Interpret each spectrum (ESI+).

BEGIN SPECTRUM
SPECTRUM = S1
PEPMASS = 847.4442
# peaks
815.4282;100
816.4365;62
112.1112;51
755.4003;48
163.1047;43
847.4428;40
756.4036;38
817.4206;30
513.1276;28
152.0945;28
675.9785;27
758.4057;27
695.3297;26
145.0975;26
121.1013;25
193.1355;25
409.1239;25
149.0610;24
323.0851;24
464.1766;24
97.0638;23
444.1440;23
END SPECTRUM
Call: Tentative composition C46H63N4O11+. It comes off at 4.7 min.
Annotated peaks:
97.0638: C6H9O+
112.1112: C7H14N+
121.1013: C9H13+
145.0975: C6H13N2O2+
149.0610: C9H9O2+
513.1276: C23H21N4O10+
695.3297: C36H47N4O10+
815.4282: C45H59N4O10+ loss of CH4O
847.4428: C46H63N4O11+ precursor

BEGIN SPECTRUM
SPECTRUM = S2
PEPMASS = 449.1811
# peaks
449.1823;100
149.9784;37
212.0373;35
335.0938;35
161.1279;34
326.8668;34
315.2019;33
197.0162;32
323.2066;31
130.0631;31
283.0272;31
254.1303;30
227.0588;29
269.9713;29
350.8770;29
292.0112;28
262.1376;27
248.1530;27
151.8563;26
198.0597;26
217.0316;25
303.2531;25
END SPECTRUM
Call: Tentative composition C27H26N2NaO3+. This ion alone may not settle the call. Much of the strong signal is not assigned to this ion. It comes off at 4.9 min.

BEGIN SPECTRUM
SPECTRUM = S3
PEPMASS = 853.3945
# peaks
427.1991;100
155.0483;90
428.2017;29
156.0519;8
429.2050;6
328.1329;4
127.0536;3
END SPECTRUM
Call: Tentative composition C54H53N4O6+. This ion alone may not settle the call. It comes off at 5.0 min.
Annotated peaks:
155.0483: C11H7O+
328.1329: C22H18NO2+

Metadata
Mass spectrometer: maXis
Sample metadata: run type: standard; extract: methanol; dose: 10 µM
Title: NIH Pharmacologically Active Library
